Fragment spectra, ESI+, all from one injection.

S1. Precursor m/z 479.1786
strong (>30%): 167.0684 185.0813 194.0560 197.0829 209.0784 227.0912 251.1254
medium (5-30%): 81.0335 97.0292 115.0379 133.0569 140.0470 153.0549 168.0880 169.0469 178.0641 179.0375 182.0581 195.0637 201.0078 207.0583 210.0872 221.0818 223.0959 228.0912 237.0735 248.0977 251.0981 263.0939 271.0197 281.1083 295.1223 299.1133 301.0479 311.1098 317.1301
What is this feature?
Neutral losses: C6H12O6 to 299.1133. Low-mass fragments fit 153.0549 C8H9O3+, 81.0335 C5H5O+. RT = 1.9 min

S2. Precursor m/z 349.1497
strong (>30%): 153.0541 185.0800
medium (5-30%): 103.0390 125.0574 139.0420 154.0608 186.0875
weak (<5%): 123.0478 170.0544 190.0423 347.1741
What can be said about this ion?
Low-mass fragments fit 154.0608 C6H8N3O2+, 103.0390 C4H7O3+. RT = 1.8 min

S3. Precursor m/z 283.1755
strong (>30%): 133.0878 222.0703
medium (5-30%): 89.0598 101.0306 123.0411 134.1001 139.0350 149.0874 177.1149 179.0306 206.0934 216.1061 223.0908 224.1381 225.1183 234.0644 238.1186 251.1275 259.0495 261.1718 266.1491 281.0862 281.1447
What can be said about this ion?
Tentative composition C12H27O7+. RT = 1.5 min

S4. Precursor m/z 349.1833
strong (>30%): 185.0805 [C9H13O4+] 349.1833 [C14H30NaO8+ precursor]
medium (5-30%): 153.0537 [C8H9O3+] 154.0608 186.0835 211.0752
weak (<5%): 125.0596 [C7H9O2+] 212.0800 225.0916 311.1302
Which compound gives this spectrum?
Tentatively heptaethylene glycol, OCCOCCOCCOCCOCCOCCOCCO (C14H30O8, [M+Na]+). Another ion of the same compound would help confirm this. (p = 0.51). RT = 2.0 min

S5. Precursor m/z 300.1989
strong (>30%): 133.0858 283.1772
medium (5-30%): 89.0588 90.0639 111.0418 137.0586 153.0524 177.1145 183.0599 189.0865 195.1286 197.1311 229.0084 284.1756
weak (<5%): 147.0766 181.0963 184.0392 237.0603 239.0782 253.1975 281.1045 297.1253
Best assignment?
Tentative composition C16H30NO2S+. This scan alone may not settle the call. Some main peaks are unassigned, so the spectrum may be mixed. RT = 1.7 min

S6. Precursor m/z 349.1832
strong (>30%): 185.0813 [C9H13O4+] 349.1837 [C14H30NaO8+ precursor]
medium (5-30%): 153.0540 [C8H9O3+] 154.0601 186.0844 211.0750
weak (<5%): 125.0612 212.0781 275.1055 293.1175 311.1303
What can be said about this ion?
Tentatively heptaethylene glycol, OCCOCCOCCOCCOCCOCCOCCO (C14H30O8, [M+Na]+). Another ion of the same compound would help confirm this. (p = 0.52). RT = 2.0 min

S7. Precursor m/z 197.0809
strong (>30%): 151.0378 [C8H7O3+ (C2H6O lost)] 197.0791 [C10H13O4+ precursor]
medium (5-30%): 105.0730 121.0643 [C8H9O+ (C2H4O3 lost)] 122.0709 124.0158 125.0047 125.0624 135.0788 139.0619 146.0292 151.0142 151.0738 152.0420 174.9755 179.0678 181.0865 182.0613
weak (<5%): 90.9480 121.0989 133.0605 137.0614
What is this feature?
C10H13O4+; most likely C10H12O4 as [M+H]+. No structure assigned. This scan alone may not settle the call. (p = 0.86). RT = 1.8 min

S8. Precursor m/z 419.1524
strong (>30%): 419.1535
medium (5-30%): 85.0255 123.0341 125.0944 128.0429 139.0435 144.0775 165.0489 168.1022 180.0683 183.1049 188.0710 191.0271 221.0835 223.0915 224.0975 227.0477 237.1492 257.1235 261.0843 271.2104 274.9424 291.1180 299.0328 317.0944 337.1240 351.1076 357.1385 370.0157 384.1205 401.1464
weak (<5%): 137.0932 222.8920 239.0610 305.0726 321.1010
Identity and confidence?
Low-mass fragments fit 168.1022 C9H14NO2+. RT = 1.4 min

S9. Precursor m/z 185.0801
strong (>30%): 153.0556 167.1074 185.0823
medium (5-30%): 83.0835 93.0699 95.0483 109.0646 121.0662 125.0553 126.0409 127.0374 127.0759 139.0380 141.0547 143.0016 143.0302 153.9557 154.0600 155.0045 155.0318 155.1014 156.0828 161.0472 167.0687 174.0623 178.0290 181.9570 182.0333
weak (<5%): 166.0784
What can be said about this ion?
Neutral losses: H2O to 167.0687, C2H6O to 139.0380. Low-mass fragments fit 141.0547 C7H9O3+, 127.0759 C7H11O2+, 109.0646 C7H9O+, 93.0699 C7H9+. RT = 1.6 min

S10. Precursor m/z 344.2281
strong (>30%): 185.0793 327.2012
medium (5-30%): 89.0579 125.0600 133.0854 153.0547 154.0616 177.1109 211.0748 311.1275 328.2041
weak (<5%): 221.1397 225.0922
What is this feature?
Tentative composition C14H34NO8+. RT = 2.0 min

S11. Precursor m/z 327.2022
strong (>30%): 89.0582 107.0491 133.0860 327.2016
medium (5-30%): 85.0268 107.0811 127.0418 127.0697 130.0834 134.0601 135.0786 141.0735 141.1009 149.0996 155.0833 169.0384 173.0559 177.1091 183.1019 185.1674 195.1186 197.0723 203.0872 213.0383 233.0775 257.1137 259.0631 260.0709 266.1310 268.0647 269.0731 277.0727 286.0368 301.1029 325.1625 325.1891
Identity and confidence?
Tentatively heptaethylene glycol, OCCOCCOCCOCCOCCOCCOCCO (C14H30O8, [M+H]+). RT = 2.0 min

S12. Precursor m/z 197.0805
strong (>30%): 151.0392 [C8H7O3+ (C2H6O lost)] 197.0815 [C10H13O4+ precursor]
medium (5-30%): 81.0625 84.9587 91.0506 93.0696 [C7H9+] 110.0356 115.0525 116.0069 125.0593 [C7H9O2+ (C3H4O2 lost)] 133.1032 150.1019 152.0367 152.0690 159.0685 161.0943 174.9718 175.0625 179.0701 [C10H11O3+ (H2O lost)] 180.0616 181.0897 187.0009
Which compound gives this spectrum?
C10H13O4+; most likely C10H12O4 as [M+H]+. No structure assigned. (p = 0.79). RT = 1.8 min.
Ranked candidates for C10H12O4 [M+H]+: 7-(1-hydroxypropan-2-yl)-1,3-benzodioxol-5-ol, CC(CO)c1cc(O)cc2c1OCO2 0.05; 6-(3-hydroxypropyl)-1,3-benzodioxol-5-ol, OCCCc1cc2c(cc1O)OCO2 0.05; 6-(3-hydroxypropyl)-1,3-benzodioxol-4-ol, OCCCc1cc(O)c2c(c1)OCO2 0.04; none of these 0.86

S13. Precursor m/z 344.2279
strong (>30%): 185.0809 [C9H13O4+] 327.2050
medium (5-30%): 89.0600 [C4H9O2+] 133.0868 153.0562 154.0623 [C8H10O3+•] 170.0564 [C8H10O4+•] 186.0857 211.0795 253.0795 275.1083 311.1304 327.0891 328.2044 344.2296 [C14H34NO8+ precursor]
weak (<5%): 125.0581
What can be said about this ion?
Tentatively heptaethylene glycol, OCCOCCOCCOCCOCCOCCOCCO (C14H30O8, [M+NH4]+). This scan alone may not settle the call. (p = 0.54). RT = 2.0 min.
Ranked candidates for C14H30O8 [M+NH4]+: heptaethylene glycol, OCCOCCOCCOCCOCCOCCOCCO 0.54; none of these 0.46

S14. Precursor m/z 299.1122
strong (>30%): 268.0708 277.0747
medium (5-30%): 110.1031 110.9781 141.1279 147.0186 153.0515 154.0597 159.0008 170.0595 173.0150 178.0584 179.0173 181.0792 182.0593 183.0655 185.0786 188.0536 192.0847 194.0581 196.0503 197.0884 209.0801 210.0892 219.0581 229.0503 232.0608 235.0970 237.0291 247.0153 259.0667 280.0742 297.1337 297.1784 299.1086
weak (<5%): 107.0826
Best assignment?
Tentative composition C14H19O7+. Another ion of the same compound would help confirm this. Some main peaks are unassigned, so the spectrum may be mixed. RT = 2.0 min

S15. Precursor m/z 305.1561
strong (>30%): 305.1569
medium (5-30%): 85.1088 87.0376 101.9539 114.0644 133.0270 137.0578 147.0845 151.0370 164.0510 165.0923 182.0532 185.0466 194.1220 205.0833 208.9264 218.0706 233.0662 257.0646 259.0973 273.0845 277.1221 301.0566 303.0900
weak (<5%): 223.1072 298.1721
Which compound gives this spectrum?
Tentative composition C12H26NaO7+. Another ion of the same compound would help confirm this. RT = 1.3 min

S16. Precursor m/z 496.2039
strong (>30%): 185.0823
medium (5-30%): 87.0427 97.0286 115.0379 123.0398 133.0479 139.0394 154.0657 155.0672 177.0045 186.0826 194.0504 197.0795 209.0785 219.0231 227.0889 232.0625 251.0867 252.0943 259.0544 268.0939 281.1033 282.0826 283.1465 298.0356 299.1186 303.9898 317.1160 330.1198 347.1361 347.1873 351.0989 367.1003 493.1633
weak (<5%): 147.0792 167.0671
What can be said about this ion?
Tentative composition C20H34NO13+. RT = 1.9 min
